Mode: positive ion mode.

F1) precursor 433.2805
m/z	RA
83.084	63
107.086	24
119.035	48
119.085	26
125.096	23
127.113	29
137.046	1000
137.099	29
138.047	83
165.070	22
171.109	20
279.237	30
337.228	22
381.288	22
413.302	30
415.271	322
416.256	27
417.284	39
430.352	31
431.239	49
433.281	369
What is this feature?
Losses from the precursor: H2O to 415.271. Tentative composition C23H37N4O4+. Elutes at 4.2 min.

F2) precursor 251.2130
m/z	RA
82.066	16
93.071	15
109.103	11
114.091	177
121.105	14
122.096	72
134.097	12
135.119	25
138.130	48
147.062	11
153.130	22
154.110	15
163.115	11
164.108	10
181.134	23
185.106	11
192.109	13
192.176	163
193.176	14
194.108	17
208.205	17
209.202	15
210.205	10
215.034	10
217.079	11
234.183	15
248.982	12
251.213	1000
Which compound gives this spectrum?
Likely formula C15H26N2O ([M+H]+, ion C15H27N2O+). This scan alone may not settle the call. Elutes at 4.4 min.

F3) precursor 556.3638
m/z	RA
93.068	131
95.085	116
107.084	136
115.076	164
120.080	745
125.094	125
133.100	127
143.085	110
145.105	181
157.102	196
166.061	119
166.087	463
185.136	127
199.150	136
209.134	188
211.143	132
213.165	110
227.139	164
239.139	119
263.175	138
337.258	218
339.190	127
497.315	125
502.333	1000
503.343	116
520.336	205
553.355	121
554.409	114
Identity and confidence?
Losses from the precursor: 3 H2O to 502.333. [M+H]+ of C33H49NO6; a weak lead is Phe-CA, CC(CCC(=O)NC(Cc1ccccc1)C(=O)O)C1CCC2C3C(O)CC4CC(O)CCC4(C)C3CC(O)C12C or something close to it. Elutes at 4.3 min.

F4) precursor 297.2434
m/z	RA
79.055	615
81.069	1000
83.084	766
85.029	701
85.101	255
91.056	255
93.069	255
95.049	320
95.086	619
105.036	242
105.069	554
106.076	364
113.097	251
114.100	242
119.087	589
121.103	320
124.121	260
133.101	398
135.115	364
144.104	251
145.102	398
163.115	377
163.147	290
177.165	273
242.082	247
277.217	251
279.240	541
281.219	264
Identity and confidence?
By mass alone: 95.086 C7H11+, 85.101 C6H13+, 85.029 C4H5O2+, 81.069 C6H9+, 79.055 C6H7+. No confident formula. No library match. Elutes at 4.1 min.

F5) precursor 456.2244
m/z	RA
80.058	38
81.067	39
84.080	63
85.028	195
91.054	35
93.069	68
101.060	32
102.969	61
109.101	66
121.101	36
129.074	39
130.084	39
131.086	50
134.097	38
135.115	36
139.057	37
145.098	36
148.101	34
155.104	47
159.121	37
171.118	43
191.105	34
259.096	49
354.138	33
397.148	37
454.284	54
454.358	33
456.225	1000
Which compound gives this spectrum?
By mass alone: 171.118 C13H15+, 131.086 C10H11+, 109.101 C8H13+, 85.028 C4H5O2+, 84.080 C5H10N+. Often a marker: 84.080 (lysine or pipecolate immonium); isomers are possible. No confident formula. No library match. Elutes at 4.3 min.

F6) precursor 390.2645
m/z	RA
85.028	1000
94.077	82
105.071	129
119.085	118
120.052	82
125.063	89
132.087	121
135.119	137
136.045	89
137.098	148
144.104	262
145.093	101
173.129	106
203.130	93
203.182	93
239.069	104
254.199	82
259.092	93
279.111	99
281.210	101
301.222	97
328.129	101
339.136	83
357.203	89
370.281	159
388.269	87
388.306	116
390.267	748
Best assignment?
Tentative composition C23H36NO4+. Elutes at 4.2 min.

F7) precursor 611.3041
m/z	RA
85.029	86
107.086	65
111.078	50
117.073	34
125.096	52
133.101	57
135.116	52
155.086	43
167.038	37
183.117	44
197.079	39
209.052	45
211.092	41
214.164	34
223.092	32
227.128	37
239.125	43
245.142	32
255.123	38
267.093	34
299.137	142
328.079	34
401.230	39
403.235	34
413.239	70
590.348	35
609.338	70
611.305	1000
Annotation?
Tentative composition C29H48NaO12+. Another ion of the same compound would help confirm this. Elutes at 4.3 min.

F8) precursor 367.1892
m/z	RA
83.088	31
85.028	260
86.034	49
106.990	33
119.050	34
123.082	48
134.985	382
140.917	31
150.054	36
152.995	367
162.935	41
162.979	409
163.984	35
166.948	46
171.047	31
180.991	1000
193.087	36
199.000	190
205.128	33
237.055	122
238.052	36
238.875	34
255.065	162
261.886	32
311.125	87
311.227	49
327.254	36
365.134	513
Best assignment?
Tentative composition C16H32O7P+. Elutes at 4.5 min.
Chance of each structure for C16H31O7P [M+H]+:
- CCCCOC(=O)CC(C(=O)O)P(=O)(OCCCC)OCCCC (in silico): 0.11
- diethyl 2-dibutoxyphosphorylbutanedioate, CCCCOP(=O)(OCCCC)C(CC(=O)OCC)C(=O)OCC: 0.06
- CCCCOC(=O)C(CC(=O)OCC)P(=O)(OCC)OCCCC (in silico): 0.03
- none of these: 0.80

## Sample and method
Species: Homo sapiens
Mass spectrometer: maXis
Sample: material: stool; recent antibiotic use: Never; extract: ethanol extraction; clinical group: rotavirus vaccine responder
Project: CMI - UVA Fecal Metabolomics 10.11.2018
Keywords: CMI, GNPS, Fecal, Metabolomics
